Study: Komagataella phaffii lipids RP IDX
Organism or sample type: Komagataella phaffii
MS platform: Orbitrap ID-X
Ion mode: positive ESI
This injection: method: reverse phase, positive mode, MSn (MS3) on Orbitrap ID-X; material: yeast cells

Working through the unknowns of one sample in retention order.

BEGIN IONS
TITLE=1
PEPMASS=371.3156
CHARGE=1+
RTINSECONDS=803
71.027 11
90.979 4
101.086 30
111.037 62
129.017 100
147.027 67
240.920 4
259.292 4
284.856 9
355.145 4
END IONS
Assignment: Composition C22H43O4+; not identified further. This scan alone may not settle the call. Some main peaks are unassigned, so the spectrum may be mixed.

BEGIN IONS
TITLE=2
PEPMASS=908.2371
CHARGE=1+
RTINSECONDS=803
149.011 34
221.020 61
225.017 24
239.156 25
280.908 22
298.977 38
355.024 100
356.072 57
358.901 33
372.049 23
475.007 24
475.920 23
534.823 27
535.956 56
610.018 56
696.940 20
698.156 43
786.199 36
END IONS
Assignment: Likely siloxane background ion. This scan alone may not settle the call. Estimated probability 0.93.

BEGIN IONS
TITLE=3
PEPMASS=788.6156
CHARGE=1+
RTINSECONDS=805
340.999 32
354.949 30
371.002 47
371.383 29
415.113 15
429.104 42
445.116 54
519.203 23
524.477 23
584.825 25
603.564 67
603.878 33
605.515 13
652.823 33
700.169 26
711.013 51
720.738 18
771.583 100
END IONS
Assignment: Ion formula probably C44H87NO8P+. This scan alone may not settle the call.

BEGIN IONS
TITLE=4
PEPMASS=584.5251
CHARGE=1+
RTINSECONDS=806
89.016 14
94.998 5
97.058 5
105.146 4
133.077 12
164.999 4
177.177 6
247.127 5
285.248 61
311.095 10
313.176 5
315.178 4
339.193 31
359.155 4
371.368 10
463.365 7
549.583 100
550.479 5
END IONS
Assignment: Ion formula probably C35H70NO5+. Some main peaks are unassigned, so the spectrum may be mixed.

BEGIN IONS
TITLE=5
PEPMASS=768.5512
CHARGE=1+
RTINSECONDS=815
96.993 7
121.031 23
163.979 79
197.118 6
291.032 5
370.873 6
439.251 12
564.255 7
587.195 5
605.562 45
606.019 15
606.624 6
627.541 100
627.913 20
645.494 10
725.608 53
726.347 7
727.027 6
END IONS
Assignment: Ion formula probably C41H80NNaO8P+. Another ion of the same compound would help confirm this.

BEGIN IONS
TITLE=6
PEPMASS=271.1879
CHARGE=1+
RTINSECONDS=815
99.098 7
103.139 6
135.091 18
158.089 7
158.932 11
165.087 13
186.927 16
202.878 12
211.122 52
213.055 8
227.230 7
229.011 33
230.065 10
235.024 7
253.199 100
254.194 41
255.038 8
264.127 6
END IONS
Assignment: Composition C13H28NaO4+; not identified further. Another ion of the same compound would help confirm this. Some main peaks are unassigned, so the spectrum may be mixed.

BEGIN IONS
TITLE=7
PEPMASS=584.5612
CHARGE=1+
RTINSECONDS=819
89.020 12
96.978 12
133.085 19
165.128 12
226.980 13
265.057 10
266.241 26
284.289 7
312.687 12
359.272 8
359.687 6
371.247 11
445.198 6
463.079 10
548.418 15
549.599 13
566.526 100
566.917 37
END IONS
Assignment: Ion formula probably C36H74NO4+.

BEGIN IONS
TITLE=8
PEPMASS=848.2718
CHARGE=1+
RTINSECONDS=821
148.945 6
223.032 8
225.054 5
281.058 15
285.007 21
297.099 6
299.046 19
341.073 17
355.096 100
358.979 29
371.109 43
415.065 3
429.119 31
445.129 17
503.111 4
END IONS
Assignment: Likely siloxane background ion. This scan alone may not settle the call. Estimated probability 0.93.

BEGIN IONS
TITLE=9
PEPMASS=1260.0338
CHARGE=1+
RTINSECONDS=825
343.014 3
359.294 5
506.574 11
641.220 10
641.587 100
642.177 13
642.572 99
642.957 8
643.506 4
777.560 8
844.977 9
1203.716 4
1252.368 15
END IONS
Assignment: Ion formula probably C78H140NaO10+. Another ion of the same compound would help confirm this. Some main peaks are unassigned, so the spectrum may be mixed.

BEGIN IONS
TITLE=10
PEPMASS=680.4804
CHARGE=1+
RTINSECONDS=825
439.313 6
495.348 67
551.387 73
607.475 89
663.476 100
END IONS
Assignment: Ion formula probably C42H67NO4P+. Another ion of the same compound would help confirm this.

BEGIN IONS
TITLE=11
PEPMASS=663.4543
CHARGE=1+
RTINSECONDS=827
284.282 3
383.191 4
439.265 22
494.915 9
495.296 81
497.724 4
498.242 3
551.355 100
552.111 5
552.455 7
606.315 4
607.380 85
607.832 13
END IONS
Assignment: Composition C42H64O4P+; not identified further. This scan alone may not settle the call. Some main peaks are unassigned, so the spectrum may be mixed.

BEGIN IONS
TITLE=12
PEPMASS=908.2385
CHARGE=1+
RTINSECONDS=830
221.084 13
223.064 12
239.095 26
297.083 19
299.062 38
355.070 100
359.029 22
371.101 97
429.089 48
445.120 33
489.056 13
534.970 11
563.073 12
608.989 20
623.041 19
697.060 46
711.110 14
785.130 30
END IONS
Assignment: Likely siloxane background ion. This scan alone may not settle the call. Estimated probability 0.93.

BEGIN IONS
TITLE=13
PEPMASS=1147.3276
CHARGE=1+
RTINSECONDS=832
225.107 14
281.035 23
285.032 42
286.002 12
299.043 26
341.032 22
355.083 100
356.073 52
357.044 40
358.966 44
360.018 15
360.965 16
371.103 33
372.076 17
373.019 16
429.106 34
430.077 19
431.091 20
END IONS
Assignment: Likely siloxane background ion. This scan alone may not settle the call. Estimated probability 0.93.

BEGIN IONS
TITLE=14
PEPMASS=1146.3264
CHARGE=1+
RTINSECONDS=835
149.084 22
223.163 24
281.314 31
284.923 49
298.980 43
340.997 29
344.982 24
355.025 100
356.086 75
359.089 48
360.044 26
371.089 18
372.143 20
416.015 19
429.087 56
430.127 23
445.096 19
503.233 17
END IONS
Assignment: Likely siloxane background ion. This scan alone may not settle the call. Estimated probability 0.93.

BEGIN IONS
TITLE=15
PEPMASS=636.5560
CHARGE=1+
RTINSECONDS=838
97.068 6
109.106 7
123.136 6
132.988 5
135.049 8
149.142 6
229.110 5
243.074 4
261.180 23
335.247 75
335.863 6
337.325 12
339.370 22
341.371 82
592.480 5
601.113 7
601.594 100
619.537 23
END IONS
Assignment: Ion formula probably C39H74NO5+. This scan alone may not settle the call. Some main peaks are unassigned, so the spectrum may be mixed.

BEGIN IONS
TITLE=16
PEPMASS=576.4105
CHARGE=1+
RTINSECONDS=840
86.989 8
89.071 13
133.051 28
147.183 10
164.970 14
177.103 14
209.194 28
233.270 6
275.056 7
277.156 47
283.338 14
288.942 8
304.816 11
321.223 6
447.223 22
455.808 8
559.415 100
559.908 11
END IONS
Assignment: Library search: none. No confident formula. By mass alone: 133.051 C6H5N4+, 89.071 C3H9N2O+.

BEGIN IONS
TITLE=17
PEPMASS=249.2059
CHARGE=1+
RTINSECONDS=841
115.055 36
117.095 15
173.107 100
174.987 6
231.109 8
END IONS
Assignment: Composition C13H29O4+; not identified further. This scan alone may not settle the call. Some main peaks are unassigned, so the spectrum may be mixed.

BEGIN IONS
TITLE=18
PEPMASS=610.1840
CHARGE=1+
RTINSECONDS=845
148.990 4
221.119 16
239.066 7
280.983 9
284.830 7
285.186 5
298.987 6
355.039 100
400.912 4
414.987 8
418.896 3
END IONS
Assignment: Likely siloxane background ion. This scan alone may not settle the call. Estimated probability 0.93.

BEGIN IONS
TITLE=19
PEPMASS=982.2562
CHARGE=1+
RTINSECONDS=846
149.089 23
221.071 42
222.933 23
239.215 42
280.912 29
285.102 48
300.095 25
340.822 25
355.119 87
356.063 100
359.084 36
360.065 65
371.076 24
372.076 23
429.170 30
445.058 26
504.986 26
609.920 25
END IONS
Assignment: Likely siloxane background ion. This scan alone may not settle the call. Estimated probability 0.93.

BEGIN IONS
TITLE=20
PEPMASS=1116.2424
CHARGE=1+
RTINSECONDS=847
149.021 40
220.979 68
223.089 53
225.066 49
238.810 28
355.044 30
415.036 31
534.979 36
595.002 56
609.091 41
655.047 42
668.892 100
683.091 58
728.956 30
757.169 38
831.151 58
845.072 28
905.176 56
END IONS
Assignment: Likely siloxane background ion. This scan alone may not settle the call. Estimated probability 0.93.

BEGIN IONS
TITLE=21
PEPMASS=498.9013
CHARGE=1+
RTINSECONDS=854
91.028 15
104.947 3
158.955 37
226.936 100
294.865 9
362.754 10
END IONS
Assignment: Likely inorganic or metal-containing ion. Estimated probability 0.65.

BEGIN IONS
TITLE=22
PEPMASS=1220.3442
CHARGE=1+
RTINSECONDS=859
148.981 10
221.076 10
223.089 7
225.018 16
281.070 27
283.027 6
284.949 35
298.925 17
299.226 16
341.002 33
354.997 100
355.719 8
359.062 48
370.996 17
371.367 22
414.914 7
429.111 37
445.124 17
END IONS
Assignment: Likely siloxane background ion. This scan alone may not settle the call. Estimated probability 0.93.

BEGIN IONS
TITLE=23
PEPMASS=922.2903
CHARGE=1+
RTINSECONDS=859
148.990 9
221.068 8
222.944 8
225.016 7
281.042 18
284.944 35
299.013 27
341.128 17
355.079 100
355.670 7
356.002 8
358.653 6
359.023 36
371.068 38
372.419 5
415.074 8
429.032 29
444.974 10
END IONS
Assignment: Likely siloxane background ion. This scan alone may not settle the call. Estimated probability 0.93.

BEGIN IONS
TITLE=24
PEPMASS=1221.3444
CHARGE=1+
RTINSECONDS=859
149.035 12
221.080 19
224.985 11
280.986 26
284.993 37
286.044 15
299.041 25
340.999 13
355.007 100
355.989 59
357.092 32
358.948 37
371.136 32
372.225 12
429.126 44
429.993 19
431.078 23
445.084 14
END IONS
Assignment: Likely siloxane background ion. This scan alone may not settle the call. Estimated probability 0.93.

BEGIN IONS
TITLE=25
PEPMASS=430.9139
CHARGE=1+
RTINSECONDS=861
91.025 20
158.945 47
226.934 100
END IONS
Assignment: Likely inorganic or metal-containing ion. Estimated probability 0.65.
